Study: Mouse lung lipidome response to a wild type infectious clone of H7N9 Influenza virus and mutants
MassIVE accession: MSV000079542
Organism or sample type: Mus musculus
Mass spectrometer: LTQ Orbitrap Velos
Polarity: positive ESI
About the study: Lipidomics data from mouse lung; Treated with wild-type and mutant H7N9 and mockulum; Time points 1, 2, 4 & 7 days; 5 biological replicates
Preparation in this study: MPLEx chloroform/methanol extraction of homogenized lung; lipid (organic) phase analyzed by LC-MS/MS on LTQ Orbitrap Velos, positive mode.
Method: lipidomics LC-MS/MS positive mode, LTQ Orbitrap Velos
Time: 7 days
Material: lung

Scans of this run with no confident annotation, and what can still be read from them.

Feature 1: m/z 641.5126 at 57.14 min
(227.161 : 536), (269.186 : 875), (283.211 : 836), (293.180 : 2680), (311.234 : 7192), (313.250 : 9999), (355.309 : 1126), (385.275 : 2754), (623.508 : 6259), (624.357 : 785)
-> Composition C41H69O5+; not identified further. A better scan would help confirm this.

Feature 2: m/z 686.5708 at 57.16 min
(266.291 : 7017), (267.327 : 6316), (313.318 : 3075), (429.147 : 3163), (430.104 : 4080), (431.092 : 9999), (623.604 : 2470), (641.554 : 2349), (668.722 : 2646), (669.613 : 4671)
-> Tentative composition C43H76NO5+.

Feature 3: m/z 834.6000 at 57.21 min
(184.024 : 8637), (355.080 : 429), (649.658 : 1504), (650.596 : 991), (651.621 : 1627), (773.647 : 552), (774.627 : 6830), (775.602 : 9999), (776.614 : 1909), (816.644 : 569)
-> Tentative composition C48H85NO8P+. (p = 0.71).
Peak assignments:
775.602 = C47H84O6P+ loss of CHNO2
184.024 = C7H6NO5+

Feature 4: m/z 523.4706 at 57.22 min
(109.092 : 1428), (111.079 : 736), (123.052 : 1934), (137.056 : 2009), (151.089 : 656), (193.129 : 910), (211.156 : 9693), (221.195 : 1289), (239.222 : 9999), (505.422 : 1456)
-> Composition C33H63O4+; not identified further. A better scan would help confirm this.

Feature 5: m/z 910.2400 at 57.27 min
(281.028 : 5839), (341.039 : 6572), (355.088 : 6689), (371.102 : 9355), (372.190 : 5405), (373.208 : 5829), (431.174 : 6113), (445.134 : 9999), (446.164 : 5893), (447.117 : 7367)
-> Likely siloxane background ion. A better scan would help confirm this. (p = 0.93)

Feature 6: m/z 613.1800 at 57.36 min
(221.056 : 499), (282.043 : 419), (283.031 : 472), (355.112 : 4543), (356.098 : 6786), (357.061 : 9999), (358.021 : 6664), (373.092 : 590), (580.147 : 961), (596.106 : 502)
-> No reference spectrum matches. Ranked ion formulas (unconfirmed): C33H29N2O10+ (score 0.20, explains 85%).

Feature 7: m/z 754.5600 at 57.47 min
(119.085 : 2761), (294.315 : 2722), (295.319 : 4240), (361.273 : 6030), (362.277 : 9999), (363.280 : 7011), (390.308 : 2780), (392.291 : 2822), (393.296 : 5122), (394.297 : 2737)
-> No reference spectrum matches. No formula scored well. By mass alone: 119.085 C9H11+.

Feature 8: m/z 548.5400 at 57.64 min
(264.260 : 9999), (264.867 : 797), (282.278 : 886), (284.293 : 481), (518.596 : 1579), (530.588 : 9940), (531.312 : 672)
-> Composition C36H70NO2+; not identified further. A better scan would help confirm this. Some main peaks are unassigned, so the spectrum may be mixed.

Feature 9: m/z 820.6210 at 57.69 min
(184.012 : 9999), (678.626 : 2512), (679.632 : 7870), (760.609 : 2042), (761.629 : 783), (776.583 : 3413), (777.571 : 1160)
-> Tentative composition C48H87NO7P+. A better scan would help confirm this.

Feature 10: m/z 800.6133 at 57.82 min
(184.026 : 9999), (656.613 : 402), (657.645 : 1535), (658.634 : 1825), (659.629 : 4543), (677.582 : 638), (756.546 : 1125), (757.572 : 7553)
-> Tentative composition C45H87NO8P+. A better scan would help confirm this.

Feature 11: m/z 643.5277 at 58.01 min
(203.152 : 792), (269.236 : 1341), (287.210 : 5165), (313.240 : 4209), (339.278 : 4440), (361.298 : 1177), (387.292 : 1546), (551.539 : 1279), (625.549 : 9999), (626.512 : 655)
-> Composition C41H71O5+; not identified further. A better scan would help confirm this. Some main peaks are unassigned, so the spectrum may be mixed.

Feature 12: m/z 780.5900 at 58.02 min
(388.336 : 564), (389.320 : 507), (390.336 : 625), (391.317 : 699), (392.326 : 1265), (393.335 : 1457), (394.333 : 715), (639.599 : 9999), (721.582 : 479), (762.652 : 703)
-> Tentative composition C45H83NO7P+. Class: Glycerophospholipids. (p = 0.73).
Peak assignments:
393.335 = C25H45O3+
390.336 = C25H44NO2+

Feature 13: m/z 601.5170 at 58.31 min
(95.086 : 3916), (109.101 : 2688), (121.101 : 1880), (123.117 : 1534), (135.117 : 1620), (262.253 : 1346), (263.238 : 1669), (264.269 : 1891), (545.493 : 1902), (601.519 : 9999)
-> C39H69O4+; most likely C39H70O5 as [M+H-H2O]+. No structure assigned. (p = 0.83).
Peak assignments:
601.519 = C39H69O4+ (precursor)
545.493 = C36H65O3+ loss of C3H4O
135.117 = C10H15+
123.117 = C9H15+
121.101 = C9H13+
109.101 = C8H13+
95.086 = C7H11+

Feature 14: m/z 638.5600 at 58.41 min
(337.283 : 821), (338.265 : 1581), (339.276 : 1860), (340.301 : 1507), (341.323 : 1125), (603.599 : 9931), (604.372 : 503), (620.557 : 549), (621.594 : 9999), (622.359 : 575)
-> Likely inorganic or metal-containing ion. (p = 0.80)

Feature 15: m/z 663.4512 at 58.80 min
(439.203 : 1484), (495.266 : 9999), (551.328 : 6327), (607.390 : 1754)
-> [M+H]+ of C42H63O4P, probably Tris(2,4-di-tert-butylphenyl)phosphate, CC(C)(C)c1ccc(OP(=O)(Oc2ccc(C(C)(C)C)cc2C(C)(C)C)Oc2ccc(C(C)(C)C)cc2C(C)(C)C)c(C(C)(C)C)c1. Class: Organic phosphoric acids and derivatives. (p = 0.80).
Peak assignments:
607.390 = C38H56O4P+ loss of C4H8
551.328 = C34H48O4P+
495.266 = C30H40O4P+
439.203 = C26H32O4P+
Possible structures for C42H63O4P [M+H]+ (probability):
Tris(2,4-di-tert-butylphenyl)phosphate, CC(C)(C)c1ccc(OP(=O)(Oc2ccc(C(C)(C)C)cc2C(C)(C)C)Oc2ccc(C(C)(C)C)cc2C(C)(C)C)c(C(C)(C)C)c1 (80%)
tris(3,5-ditert-butylphenyl) phosphate, CC(C)(C)c1cc(OP(=O)(Oc2cc(C(C)(C)C)cc(C(C)(C)C)c2)Oc2cc(C(C)(C)C)cc(C(C)(C)C)c2)cc(C(C)(C)C)c1 (4%)
none of these (16%)
